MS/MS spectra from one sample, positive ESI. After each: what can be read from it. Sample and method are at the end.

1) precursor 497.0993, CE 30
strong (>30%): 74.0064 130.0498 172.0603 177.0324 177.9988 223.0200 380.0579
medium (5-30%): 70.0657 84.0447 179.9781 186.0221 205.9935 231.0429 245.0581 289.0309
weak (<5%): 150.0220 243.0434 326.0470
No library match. Candidate ion formulas, none certain: C16H25N4O10S2+ (98% of fragment height). Small ions: 130.0498 C5H8NO3+, 84.0447 C4H6NO+, 70.0657 C4H8N+. RT 353 s.

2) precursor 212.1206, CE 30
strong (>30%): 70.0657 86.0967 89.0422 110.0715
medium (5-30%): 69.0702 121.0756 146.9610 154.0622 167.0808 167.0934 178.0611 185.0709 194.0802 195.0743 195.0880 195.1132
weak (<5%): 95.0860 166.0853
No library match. No confident formula. Small ions: 121.0756 C7H9N2+, 110.0715 C5H8N3+, 86.0967 C5H12N+, 70.0657 C4H8N+, 69.0702 C5H9+. RT 336 s.

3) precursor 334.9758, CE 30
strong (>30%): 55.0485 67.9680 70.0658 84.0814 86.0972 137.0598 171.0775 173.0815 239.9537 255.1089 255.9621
Best ion formula, uncertain: C8H12KN2O6S2+. This ion alone may not settle the call. RT 335 s.
Fragment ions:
- 171.0775: C7H11N2O3+
- 137.0598: C8H9O2+
- 86.0972: C5H12N+
- 84.0814: C5H10N+
- 70.0658: C4H8N+

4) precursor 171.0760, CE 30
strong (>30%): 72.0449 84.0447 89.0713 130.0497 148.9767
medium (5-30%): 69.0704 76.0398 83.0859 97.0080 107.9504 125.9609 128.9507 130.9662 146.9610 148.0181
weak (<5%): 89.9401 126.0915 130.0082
[M+H-H2O]+ of C7H12N2O4; best candidate, uncertain: Aceglutamide, CC(=O)NC(CCC(N)=O)C(=O)O. The spectrum may be mixed. RT 342 s.
Fragment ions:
- 130.0497: C5H8NO3+
- 89.0713: C3H9N2O+
- 84.0447: C4H6NO+
- 83.0859: C6H11+
- 76.0398: C2H6NO2+
- 72.0449: C3H6NO+
- 69.0704: C5H9+
Chance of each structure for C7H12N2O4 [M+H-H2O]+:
- Aceglutamide, CC(=O)NC(CCC(N)=O)C(=O)O (54%)
- not listed (46%)

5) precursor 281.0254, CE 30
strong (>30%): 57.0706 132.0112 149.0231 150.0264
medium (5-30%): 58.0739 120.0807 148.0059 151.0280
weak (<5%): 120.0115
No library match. No confident formula. Small ions: 57.0706 C4H9+. RT 353 s.

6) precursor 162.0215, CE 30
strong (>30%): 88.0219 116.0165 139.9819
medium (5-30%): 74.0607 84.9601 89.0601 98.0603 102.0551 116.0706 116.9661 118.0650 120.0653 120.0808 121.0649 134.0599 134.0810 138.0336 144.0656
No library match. No confident formula. Neutral losses: CH2O2 to 116.0165, C2H2O3 to 88.0219. Small ions: 102.0551 C4H8NO2+, 98.0603 C5H8NO+, 74.0607 C3H8NO+. The spectrum may be mixed. RT 353 s.

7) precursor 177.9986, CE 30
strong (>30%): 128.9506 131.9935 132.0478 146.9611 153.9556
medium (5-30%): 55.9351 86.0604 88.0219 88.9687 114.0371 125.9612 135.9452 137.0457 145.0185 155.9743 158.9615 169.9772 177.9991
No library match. No confident formula. Neutral losses: CH2O2 to 131.9935. The spectrum may be mixed. RT 335 s.

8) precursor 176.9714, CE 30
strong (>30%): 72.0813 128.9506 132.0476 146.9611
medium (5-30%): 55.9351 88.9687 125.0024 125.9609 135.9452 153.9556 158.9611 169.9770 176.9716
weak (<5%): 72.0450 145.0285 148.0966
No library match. No confident formula. Neutral losses: CH2O to 146.9611. The spectrum may be mixed. RT 350 s.

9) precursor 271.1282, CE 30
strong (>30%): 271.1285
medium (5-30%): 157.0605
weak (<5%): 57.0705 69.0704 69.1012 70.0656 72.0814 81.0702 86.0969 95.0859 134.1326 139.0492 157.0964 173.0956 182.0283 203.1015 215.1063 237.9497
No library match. No confident formula. Small ions: 157.0605 C6H9N2O3+, 95.0859 C7H11+, 86.0969 C5H12N+, 81.0702 C6H9+, 72.0814 C4H10N+, 70.0656 C4H8N+, 69.0704 C5H9+, 57.0705 C4H9+. RT 357 s.

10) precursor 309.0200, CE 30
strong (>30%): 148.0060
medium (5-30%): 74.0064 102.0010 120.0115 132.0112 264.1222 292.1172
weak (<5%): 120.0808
Best ion formula, uncertain: C9H13N2O6S2+. RT 352 s.
Fragment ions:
- 148.0060: C4H6NO3S+
- 132.0112: C4H6NO2S+
- 120.0808: C8H10N+
- 120.0115: C3H6NO2S+
- 102.0010: C3H4NOS+
- 74.0064: C2H4NS+
Chance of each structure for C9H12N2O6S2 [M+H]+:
- O=C(O)C(S)C(=O)NCC(=O)N1CSCC1C(=O)O (in silico) (13%)
- not listed (87%)

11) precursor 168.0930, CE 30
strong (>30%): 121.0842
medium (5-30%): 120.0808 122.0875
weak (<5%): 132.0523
Best ion formula, uncertain: C9H12NO2+. What was isolated is the M+2 isotope of that ion. The spectrum may be mixed. RT 344 s.

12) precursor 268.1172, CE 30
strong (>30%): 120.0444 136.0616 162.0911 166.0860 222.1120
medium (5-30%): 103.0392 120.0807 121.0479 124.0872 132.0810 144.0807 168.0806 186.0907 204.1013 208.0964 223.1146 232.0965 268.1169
C13H18NO5+; most likely C13H17NO5 as [M+H]+. No structure assigned. RT 351 s.
Fragment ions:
- 268.1169: C13H18NO5+ precursor
- 232.0965: C13H14NO3+
- 222.1120: C12H16NO3+
- 208.0964: C11H14NO3+
- 168.0806: C12H10N+
- 166.0860: C9H12NO2+
- 162.0911: C10H12NO+
- 144.0807: C10H10N+
- 136.0616: C4H10NO4+
- 132.0810: C9H10N+
- 120.0807: C8H10N+
- 120.0444: C7H6NO+
- 103.0392: C4H7O3+

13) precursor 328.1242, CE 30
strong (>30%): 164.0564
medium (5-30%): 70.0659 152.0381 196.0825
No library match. No confident formula. Neutral losses: C5H8O4 to 196.0825. RT 336 s.

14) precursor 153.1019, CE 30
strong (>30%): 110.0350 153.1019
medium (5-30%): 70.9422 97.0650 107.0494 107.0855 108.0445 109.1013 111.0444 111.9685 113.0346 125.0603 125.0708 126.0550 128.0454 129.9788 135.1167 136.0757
The ion is C8H13N2O+. This ion alone may not settle the call. The spectrum may be mixed. RT 358 s.

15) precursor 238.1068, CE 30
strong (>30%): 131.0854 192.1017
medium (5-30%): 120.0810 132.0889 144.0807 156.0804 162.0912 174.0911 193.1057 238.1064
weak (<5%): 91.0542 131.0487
C12H16NO4+; most likely C12H15NO4 as [M+H]+. No structure assigned. RT 348 s.
Fragment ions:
- 238.1064: C12H16NO4+ precursor
- 192.1017: C11H14NO2+
- 174.0911: C11H12NO+
- 162.0912: C10H12NO+
- 156.0804: C11H10N+
- 144.0807: C10H10N+
- 131.0854: C10H11+
- 131.0487: C9H7O+
- 120.0810: C8H10N+
- 91.0542: C7H7+
Chance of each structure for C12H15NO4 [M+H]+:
- O=CC(CO)NC(Cc1ccccc1)C(=O)O (in silico) (12%)
- not listed (88%)

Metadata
Species: Mus musculus
MS platform: Thermo Q Exactive Orbitrap
Time: day 21 after surgery
Strain: C57BL/6
Material: kidney
Method: positive mode
Treatment: unilateral ischemia-reperfusion (UIR)
Dataset: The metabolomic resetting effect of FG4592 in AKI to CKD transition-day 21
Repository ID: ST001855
